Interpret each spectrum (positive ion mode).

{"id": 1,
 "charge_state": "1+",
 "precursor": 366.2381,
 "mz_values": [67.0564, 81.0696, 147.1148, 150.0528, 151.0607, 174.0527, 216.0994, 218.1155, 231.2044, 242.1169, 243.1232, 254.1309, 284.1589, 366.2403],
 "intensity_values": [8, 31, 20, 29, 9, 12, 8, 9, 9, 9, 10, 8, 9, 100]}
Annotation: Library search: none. Formula: undetermined. Observed at 2.3 min.

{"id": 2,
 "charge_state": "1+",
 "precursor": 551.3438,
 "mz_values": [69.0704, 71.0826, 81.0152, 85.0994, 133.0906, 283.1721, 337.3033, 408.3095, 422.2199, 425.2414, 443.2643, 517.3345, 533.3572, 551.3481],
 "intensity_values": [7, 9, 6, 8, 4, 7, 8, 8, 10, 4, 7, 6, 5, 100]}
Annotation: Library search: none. Formula: undetermined. Low-mass fragments fit 85.0994 C6H13+, 69.0704 C5H9+. Observed at 2.8 min.

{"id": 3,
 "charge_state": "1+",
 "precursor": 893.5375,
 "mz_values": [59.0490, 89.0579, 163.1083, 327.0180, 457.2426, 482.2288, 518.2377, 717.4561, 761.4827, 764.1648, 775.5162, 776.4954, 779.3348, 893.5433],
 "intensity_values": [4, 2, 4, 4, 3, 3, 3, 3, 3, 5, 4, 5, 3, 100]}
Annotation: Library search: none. Formula: undetermined. Low-mass fragments fit 89.0579 C4H9O2+, 59.0490 C3H7O+. Possible markers: 89.0579 (polyethylene glycol unit). Observed at 2.1 min.

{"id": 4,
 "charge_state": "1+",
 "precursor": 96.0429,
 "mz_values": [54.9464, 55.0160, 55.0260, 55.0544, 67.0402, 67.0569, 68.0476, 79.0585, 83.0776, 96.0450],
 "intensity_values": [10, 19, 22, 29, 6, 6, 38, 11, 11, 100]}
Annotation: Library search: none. Formula: undetermined. Losses from the precursor: CO to 68.0476. Observed at 2.2 min.

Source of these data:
Organism or sample type: Antarctic bacteria
Instrument: Agilent QTOF
This injection: medium: ISP2; treatment: sodium nitroprusside (SNP)
Dataset: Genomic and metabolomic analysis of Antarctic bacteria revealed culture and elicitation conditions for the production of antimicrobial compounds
Tags: Metabolome, Antarctic, Bacteria
MassIVE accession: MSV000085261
